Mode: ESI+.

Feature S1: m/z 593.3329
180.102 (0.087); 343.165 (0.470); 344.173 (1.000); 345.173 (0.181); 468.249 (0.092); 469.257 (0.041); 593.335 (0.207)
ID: C33H45N4O6+; most likely C33H44N4O6 as [M+H]+. No structure assigned. Class: Tetrapyrroles and derivatives. Observed at 239 s.
Structure candidates for C33H44N4O6 [M+H]+, most likely first: CCC1=C(C)C(Cc2[nH]c(C=C3N=C(CC4NC(=O)C(C)C4CC)C(C)=C3CCC(=O)O)c(CCC(=O)O)c2C)NC1=O (in silico), p=0.16; something else, p=0.84
Annotated peaks: 180.102 C10H14NO2+; 343.165 C19H23N2O4+; 344.173 C19H24N2O4+•; 468.249 C26H34N3O5+; 593.335 C33H45N4O6+ precursor

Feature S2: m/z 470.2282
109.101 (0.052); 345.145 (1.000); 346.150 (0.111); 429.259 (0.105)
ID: Best ion formula, uncertain: C25H32N3O6+. May be an in-source fragment. Observed at 243 s.
Annotated peaks: 109.101 C8H13+; 345.145 C18H21N2O5+

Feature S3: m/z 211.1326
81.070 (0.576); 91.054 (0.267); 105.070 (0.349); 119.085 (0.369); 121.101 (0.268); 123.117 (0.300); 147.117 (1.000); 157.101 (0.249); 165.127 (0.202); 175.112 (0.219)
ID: Tentatively the lipid FA 12:2;O2 (C12H20O4, [M+H-H2O]+). Observed at 243 s.
Annotated peaks: 81.070 C6H9+; 91.054 C7H7+; 105.070 C8H9+; 119.085 C9H11+ (loss of C3H8O3); 121.101 C9H13+ (loss of C3H6O3); 123.117 C9H15+ (loss of C3H4O3); 147.117 C11H15+ (loss of CH2O2 + H2O); 157.101 C12H13+ (loss of 3 H2O); 165.127 C11H17O+ (loss of CH2O2); 175.112 C12H15O+ (loss of 2 H2O)

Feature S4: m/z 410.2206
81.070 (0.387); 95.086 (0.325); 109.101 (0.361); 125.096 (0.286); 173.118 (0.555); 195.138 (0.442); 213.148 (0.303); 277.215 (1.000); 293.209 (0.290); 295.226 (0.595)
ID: C18H36NO7S+; most likely C18H32O7S as [M+NH4]+. No structure assigned. Observed at 244 s.
Annotated peaks: 81.070 C6H9+; 95.086 C7H11+; 109.101 C8H13+; 125.096 C8H13O+; 173.118 C9H17O3+; 195.138 C12H19O2+; 213.148 C12H21O3+

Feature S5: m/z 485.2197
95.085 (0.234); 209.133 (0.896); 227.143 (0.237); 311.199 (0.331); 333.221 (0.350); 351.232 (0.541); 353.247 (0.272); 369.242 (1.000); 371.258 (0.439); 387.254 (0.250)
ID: C24H37O8S+; most likely C24H36O8S as [M+H]+. No structure assigned. Class: Steroids and steroid derivatives. Observed at 244 s.
Annotated peaks: 95.085 C7H11+; 209.133 C16H17+; 227.143 C16H19O+; 387.254 C24H35O4+ (loss of H2O4S)

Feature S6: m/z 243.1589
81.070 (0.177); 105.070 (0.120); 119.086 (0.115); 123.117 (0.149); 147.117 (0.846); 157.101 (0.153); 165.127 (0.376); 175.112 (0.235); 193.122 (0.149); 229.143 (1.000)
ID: Tentatively the lipid FA 12:2;O2 methyl ester (C13H22O4, [M+H]+). Observed at 246 s.
Annotated peaks: 81.070 C6H9+; 105.070 C8H9+; 119.086 C9H11+; 123.117 C9H15+; 147.117 C11H15+ (loss of C2H8O4); 157.101 C12H13+ (loss of CH10O4); 165.127 C11H17O+ (loss of C2H6O3); 175.112 C12H15O+ (loss of CH8O3); 193.122 C12H17O2+ (loss of CH6O2); 229.143 C12H21O4+ (loss of CH2)

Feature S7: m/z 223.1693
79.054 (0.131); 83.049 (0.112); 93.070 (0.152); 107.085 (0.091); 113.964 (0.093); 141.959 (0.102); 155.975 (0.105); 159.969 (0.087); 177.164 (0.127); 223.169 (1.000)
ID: C14H23O2+; most likely C14H22O2 as [M+H]+. No structure assigned. Observed at 246 s.
Annotated peaks: 79.054 C6H7+; 83.049 C5H7O+; 93.070 C7H9+; 107.085 C8H11+; 177.164 C13H21+ (loss of CH2O2); 223.169 C14H23O2+ precursor

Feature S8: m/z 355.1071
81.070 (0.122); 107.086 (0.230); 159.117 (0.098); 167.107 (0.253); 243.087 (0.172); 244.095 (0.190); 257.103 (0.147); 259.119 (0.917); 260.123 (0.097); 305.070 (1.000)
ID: C14H19N4O5S+; most likely C14H18N4O5S as [M+H]+. No structure assigned. Observed at 247 s.
Annotated peaks: 81.070 C6H9+; 107.086 C8H11+; 159.117 C12H15+; 167.107 C10H15O2+; 243.087 C12H11N4O2+; 244.095 C12H12N4O2+•; 257.103 C13H13N4O2+ (loss of CH6O3S); 259.119 C13H15N4O2+ (loss of CH4O3S); 305.070 C13H13N4O3S+ (loss of CH6O2)

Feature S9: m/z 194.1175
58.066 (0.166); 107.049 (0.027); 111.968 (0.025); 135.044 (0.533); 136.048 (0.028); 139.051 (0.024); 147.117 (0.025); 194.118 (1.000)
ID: Tentatively (4-carboxyphenyl)methyl-trimethylazanium, C[N+](C)(C)Cc1ccc(C(=O)O)cc1 (C11H16NO2, [M]+). Observed at 247 s.
Structure candidates for C11H16NO2 [M]+, most likely first: (4-carboxyphenyl)methyl-trimethylazanium, C[N+](C)(C)Cc1ccc(C(=O)O)cc1, p=0.56; (3-carboxyphenyl)methyl-trimethylazanium, C[N+](C)(C)Cc1cccc(C(=O)O)c1, p=0.06; something else, p=0.38
Annotated peaks: 58.066 C3H8N+; 107.049 C7H7O+ (loss of C4H9NO); 135.044 C8H7O2+ (loss of C3H9N); 194.118 C11H16NO2+ precursor

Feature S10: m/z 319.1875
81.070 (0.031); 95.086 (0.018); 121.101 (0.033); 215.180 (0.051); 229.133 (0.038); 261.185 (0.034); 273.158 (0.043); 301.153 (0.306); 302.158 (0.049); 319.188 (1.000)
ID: Best ion formula, uncertain: C17H28NaO4+. Another ion of the same compound would help confirm this. Observed at 248 s.

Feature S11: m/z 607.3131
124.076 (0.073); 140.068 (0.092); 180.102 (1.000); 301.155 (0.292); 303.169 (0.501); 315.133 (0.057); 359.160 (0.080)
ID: C33H43N4O7+; most likely C33H42N4O7 as [M+H]+. No structure assigned. Observed at 249 s.
Annotated peaks: 124.076 C7H10NO+; 180.102 C10H14NO2+; 301.155 C17H21N2O3+; 359.160 C19H23N2O5+

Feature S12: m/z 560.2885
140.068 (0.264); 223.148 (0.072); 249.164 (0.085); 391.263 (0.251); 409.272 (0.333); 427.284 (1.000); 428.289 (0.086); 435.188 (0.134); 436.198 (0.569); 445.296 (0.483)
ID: Best ion formula, uncertain: C27H46NO9S+. Observed at 252 s.

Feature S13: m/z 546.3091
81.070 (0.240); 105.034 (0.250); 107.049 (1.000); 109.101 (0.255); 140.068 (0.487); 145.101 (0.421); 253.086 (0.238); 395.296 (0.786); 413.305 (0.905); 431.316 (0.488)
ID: Fragments with one fitting formula: 145.101 C11H13+, 109.101 C8H13+, 107.049 C7H7O+, 81.070 C6H9+. Observed at 252 s.

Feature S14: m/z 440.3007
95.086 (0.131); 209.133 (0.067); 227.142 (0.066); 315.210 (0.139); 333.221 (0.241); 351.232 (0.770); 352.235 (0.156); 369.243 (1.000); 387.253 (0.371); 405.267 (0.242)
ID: C24H42NO6+; most likely C24H38O6 as [M+NH4]+. No structure assigned. Class: Steroids and steroid derivatives. Observed at 252 s.
Structure candidates for C24H38O6 [M+NH4]+, most likely first: CC(CCC(=O)O)C1CCC2C3C(=O)C(O)C4CC(O)CCC4(C)C3CC(O)C12C, p=0.15; CC(CCC(=O)O)C1CCC2C3C(O)CC4CC(O)CCC4(C)C3C(=O)C(O)C12C, p=0.11; CC(CCC(=O)O)C1CCC2C3C(O)CC4CC(=O)C(O)CC4(C)C3CC(O)C12C, p=0.05; something else, p=0.69
Annotated peaks: 95.086 C7H11+; 209.133 C16H17+; 227.142 C16H19O+; 351.232 C24H31O2+ (loss of H11NO4); 369.243 C24H33O3+ (loss of H9NO3); 387.253 C24H35O4+ (loss of 2 H2O + NH3)

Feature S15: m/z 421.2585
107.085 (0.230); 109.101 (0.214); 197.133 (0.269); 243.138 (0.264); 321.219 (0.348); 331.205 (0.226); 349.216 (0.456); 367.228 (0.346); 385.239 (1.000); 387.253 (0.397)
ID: C24H37O6+; most likely C24H36O6 as [M+H]+. No structure assigned. Class: Steroids and steroid derivatives. Observed at 253 s.
Annotated peaks: 107.085 C8H11+; 109.101 C8H13+; 197.133 C15H17+; 243.138 C16H19O2+; 331.205 C24H27O+ (loss of H10O5); 349.216 C24H29O2+ (loss of H8O4)

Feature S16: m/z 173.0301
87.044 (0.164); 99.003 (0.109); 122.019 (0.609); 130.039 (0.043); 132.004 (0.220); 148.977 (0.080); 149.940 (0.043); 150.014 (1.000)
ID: Likely inorganic or metal-containing ion. This scan alone may not settle the call. Observed at 253 s.

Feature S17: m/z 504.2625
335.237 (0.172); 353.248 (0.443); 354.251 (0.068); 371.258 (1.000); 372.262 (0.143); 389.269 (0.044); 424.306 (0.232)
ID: Best ion formula, uncertain: C24H42NO8S+. Observed at 254 s.

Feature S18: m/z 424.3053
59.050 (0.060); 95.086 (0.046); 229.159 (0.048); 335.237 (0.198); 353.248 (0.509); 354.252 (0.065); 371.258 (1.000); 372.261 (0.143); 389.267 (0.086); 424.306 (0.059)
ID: Likely 3-Dehydrocholic acid, CC(CCC(=O)O)C1CCC2C3C(O)CC4CC(=O)CCC4(C)C3CC(O)C12C or a close isomer (C24H38O5, [M+NH4]+). Observed at 254 s.
Structure candidates for C24H38O5 [M+NH4]+, most likely first: 3-Dehydrocholic acid, CC(CCC(=O)O)C1CCC2C3C(O)CC4CC(=O)CCC4(C)C3CC(O)C12C, p=0.39; something else, p=0.61
Annotated peaks: 59.050 C3H7O+; 95.086 C7H11+; 229.159 C16H21O+; 335.237 C24H31O+ (loss of H11NO4); 353.248 C24H33O2+ (loss of H9NO3); 371.258 C24H35O3+ (loss of 2 H2O + NH3); 424.306 C24H42NO5+ precursor

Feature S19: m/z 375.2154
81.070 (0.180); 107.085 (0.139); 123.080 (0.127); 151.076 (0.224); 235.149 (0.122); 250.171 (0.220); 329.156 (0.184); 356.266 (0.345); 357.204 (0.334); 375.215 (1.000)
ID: C20H32NaO5+; most likely C20H32O5 as [M+Na]+. No structure assigned. Class: Fatty Acyls. This scan alone may not settle the call. Observed at 254 s.
Structure candidates for C20H32O5 [M+Na]+, most likely first: Prostaglandin E2, CCCCCC(O)C=CC1C(O)CC(=O)C1CC=CCCCC(=O)O, p=0.34; PGI2, CCCCCC(O)C=CC1C(O)CC2OC(=CCCCC(=O)O)CC21, p=0.18; Prostaglandin H2, CCCCCC(O)C=CC1C2CC(OO2)C1CC=CCCCC(=O)O, p=0.06; Thromboxane A2, CCCCCC(O)C=CC1OC2CC(O2)C1CC=CCCCC(=O)O, p=0.05; something else, p=0.37
Annotated peaks: 81.070 C6H9+; 107.085 C8H11+; 123.080 C8H11O+; 151.076 C9H11O2+; 235.149 C18H19+; 357.204 C20H30NaO4+ (loss of H2O); 375.215 C20H32NaO5+ precursor

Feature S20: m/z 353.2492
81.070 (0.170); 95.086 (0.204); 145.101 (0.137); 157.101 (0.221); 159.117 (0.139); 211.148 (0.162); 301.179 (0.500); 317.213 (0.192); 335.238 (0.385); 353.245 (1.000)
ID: Losses from the precursor: H2O to 335.238. Fragments with one fitting formula: 159.117 C12H15+, 157.101 C12H13+, 145.101 C11H13+, 95.086 C7H11+, 81.070 C6H9+. Observed at 255 s.

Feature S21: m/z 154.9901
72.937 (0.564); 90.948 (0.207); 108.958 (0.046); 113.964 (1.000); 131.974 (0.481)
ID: Likely inorganic or metal-containing ion. Observed at 256 s.

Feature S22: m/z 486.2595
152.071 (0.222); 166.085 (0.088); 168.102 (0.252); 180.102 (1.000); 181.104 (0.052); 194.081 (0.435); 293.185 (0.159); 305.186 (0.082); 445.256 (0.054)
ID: C26H36N3O6+; most likely C26H35N3O6 as [M+H]+. No structure assigned. Observed at 256 s.
Structure candidates for C26H35N3O6 [M+H]+, most likely first: CCC1C(=O)NC(Cc2[nH]c(Cc3[nH]c(C=O)c(C)c3CCC(=O)O)c(CCC(=O)O)c2C)C1C (in silico), p=0.12; something else, p=0.88
Annotated peaks: 152.071 C8H10NO2+; 166.085 C9H12NO2+; 168.102 C9H14NO2+; 180.102 C10H14NO2+; 194.081 C10H12NO3+; 305.186 C17H25N2O3+

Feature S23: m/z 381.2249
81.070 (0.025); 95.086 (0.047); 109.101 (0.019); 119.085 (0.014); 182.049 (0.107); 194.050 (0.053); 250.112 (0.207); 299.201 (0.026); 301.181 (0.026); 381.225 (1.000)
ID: Best ion formula, uncertain: C19H34NaO6+. Another ion of the same compound would help confirm this. Observed at 257 s.

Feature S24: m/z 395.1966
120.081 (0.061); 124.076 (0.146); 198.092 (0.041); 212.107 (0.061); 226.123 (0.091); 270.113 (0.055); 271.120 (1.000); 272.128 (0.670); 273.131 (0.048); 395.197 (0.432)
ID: Best ion formula, uncertain: C23H27N2O4+. Observed at 258 s.
Annotated peaks: 120.081 C8H10N+; 124.076 C7H10NO+; 198.092 C13H12NO+; 212.107 C14H14NO+; 226.123 C15H16NO+; 270.113 C16H16NO3+; 271.120 C16H17NO3+•; 272.128 C16H18NO3+; 395.197 C23H27N2O4+ precursor

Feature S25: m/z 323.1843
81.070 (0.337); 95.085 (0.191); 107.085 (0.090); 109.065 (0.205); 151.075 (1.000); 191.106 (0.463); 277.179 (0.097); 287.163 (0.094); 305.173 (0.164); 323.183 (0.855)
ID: Best ion formula, uncertain: C18H27O5+. Observed at 259 s.
Annotated peaks: 81.070 C6H9+; 95.085 C7H11+; 107.085 C8H11+; 109.065 C7H9O+; 151.075 C9H11O2+; 191.106 C12H15O2+; 277.179 C17H25O3+ (loss of CH2O2); 323.183 C18H27O5+ precursor

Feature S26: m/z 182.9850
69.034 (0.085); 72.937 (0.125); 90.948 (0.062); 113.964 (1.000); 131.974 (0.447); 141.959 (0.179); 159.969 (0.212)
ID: Likely inorganic or metal-containing ion. Observed at 260 s.

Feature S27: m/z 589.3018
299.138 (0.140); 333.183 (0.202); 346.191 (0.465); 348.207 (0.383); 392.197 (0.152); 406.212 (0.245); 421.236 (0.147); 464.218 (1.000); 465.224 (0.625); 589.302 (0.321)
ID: C33H41N4O6+; most likely C33H40N4O6 as [M+H]+. No structure assigned. Class: Tetrapyrroles and derivatives. Observed at 260 s.
Structure candidates for C33H40N4O6 [M+H]+, most likely first: CC=C1C(=CC2=NC(=Cc3[nH]c(CC4NC(=O)C(CC)=C4C)c(C)c3CCC(=O)O)C(CCC(=O)O)=C2C)NC(=O)C1C (in silico), p=0.13; something else, p=0.87
Annotated peaks: 299.138 C17H19N2O3+; 333.183 C21H23N3O+•; 346.191 C22H24N3O+; 348.207 C22H26N3O+; 392.197 C23H26N3O3+; 406.212 C24H28N3O3+; 421.236 C25H31N3O3+•; 464.218 C26H30N3O5+; 589.302 C33H41N4O6+ precursor

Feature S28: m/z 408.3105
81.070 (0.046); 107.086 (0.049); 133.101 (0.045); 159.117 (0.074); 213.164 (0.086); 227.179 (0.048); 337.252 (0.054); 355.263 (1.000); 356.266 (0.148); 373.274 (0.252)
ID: [M+NH4]+ of C24H38O4; a weak lead is 7alpha-hydroxy-3-oxo-5beta-cholan-24-oate, CC(CCC(=O)O)C1CCC2C3C(O)CC4CC(=O)CCC4(C)C3CCC12C or something close to it. Class: Steroids and steroid derivatives. Observed at 261 s.
Structure candidates for C24H38O4 [M+NH4]+, most likely first: Apocholic acid, CC(CCC(=O)O)C1CCC2=C3CCC4CC(O)CCC4(C)C3CC(O)C21C, p=0.30; 7alpha-hydroxy-3-oxo-5beta-cholan-24-oate, CC(CCC(=O)O)C1CCC2C3C(O)CC4CC(=O)CCC4(C)C3CCC12C, p=0.12; something else, p=0.58
Annotated peaks: 81.070 C6H9+; 107.086 C8H11+; 133.101 C10H13+; 159.117 C12H15+; 213.164 C16H21+; 337.252 C24H33O+ (loss of H9NO3); 355.263 C24H35O2+ (loss of 2 H2O + NH3); 373.274 C24H37O3+ (loss of H2O + NH3)

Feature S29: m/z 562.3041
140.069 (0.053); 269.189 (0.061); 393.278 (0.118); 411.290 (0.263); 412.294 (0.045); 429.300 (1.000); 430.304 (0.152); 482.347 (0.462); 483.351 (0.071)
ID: The ion is C27H48NO9S+. This scan alone may not settle the call. Observed at 262 s.

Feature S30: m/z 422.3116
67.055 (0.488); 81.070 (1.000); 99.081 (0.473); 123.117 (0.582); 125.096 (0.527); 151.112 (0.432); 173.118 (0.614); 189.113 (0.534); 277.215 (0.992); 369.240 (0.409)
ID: Likely the lipid MG 18:1;O3 (C21H40O7, [M+NH4]+). Observed at 263 s.
Annotated peaks: 67.055 C5H7+; 81.070 C6H9+; 99.081 C6H11O+; 123.117 C9H15+; 125.096 C8H13O+; 151.112 C10H15O+; 173.118 C9H17O3+; 189.113 C9H17O4+; 277.215 C18H29O2+

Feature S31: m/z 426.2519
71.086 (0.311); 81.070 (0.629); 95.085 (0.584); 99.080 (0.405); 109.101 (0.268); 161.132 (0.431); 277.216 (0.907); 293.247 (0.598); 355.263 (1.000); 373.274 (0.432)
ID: Fragments with one fitting formula: 161.132 C12H17+, 109.101 C8H13+, 99.080 C6H11O+, 95.085 C7H11+, 81.070 C6H9+, 71.086 C5H11+. Observed at 263 s.

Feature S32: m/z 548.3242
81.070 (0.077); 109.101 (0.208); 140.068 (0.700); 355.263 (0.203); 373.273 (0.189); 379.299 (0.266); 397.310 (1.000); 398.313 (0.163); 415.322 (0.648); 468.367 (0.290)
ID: The ion is C27H50NO8S+. Observed at 264 s.

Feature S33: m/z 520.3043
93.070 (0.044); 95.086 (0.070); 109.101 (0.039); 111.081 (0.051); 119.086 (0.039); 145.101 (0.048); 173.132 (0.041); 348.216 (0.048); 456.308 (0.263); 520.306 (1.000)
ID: C27H47NNaO5S+; most likely C27H47NO5S as [M+Na]+. No structure assigned. This scan alone may not settle the call. Observed at 264 s.
Structure candidates for C27H47NO5S [M+Na]+, most likely first: CC(CCC(=O)NCCS(=O)(=O)O)C1CCC2C1(C)CCC1C3(C)CCCCC3CC(O)C12C, p=0.08; COC1CCC2(C)C(CCC3C2CCC2(C)C(C(C)CCC(=O)NCCS(=O)(=O)O)CCC32)C1 (in silico), p=0.06; CC1CCC2(C)C(C1)CC(O)C1C2CCC2(C)C(C(C)CCC(=O)NCCS(=O)(=O)O)CCC12, p=0.04; CC(CCCC(=O)NCCS(=O)(=O)O)C1CCC2C3CCC4CC(O)CCC4(C)C3CCC12C (in silico), p=0.04; CC(CCC(=O)NCCS(=O)(=O)O)C1CCC2C3CC(C)C4CC(O)CCC4(C)C3CCC12C, p=0.04; something else, p=0.74
Annotated peaks: 93.070 C7H9+; 95.086 C7H11+; 109.101 C8H13+; 111.081 C7H11O+; 119.086 C9H11+; 145.101 C11H13+; 173.132 C13H17+; 348.216 C20H30NO4+; 456.308 C26H43NNaO4+ (loss of CH4OS); 520.306 C27H47NNaO5S+ precursor

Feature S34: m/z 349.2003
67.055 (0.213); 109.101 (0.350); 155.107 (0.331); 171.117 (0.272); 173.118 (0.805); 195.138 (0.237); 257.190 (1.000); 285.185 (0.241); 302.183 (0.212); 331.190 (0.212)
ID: C20H29O5+; most likely C20H28O5 as [M+H]+. No structure assigned. This scan alone may not settle the call. Observed at 265 s.
Structure candidates for C20H28O5 [M+H]+, most likely first: Gibberellin A14, C=C1CC23CC1CCC2C1(C)CCC(O)C(C)(C(=O)O)C1C3C(=O)O, p=0.22; something else, p=0.78
Annotated peaks: 67.055 C5H7+; 109.101 C8H13+; 155.107 C9H15O2+; 171.117 C13H15+; 173.118 C9H17O3+; 195.138 C12H19O2+; 257.190 C18H25O+ (loss of C2H4O4); 285.185 C19H25O2+ (loss of CH2O2 + H2O); 331.190 C20H27O4+ (loss of H2O)

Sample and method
Source: Mus musculus
MS platform: Q Exactive
Preparation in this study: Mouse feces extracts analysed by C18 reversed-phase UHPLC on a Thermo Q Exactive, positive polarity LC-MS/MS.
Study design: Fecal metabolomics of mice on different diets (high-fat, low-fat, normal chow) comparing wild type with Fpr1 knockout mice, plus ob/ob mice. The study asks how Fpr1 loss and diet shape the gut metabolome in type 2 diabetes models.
This injection: material: feces; genotype: wild type; medium: low-fat diet
Project: SEED - Fpr1
Repository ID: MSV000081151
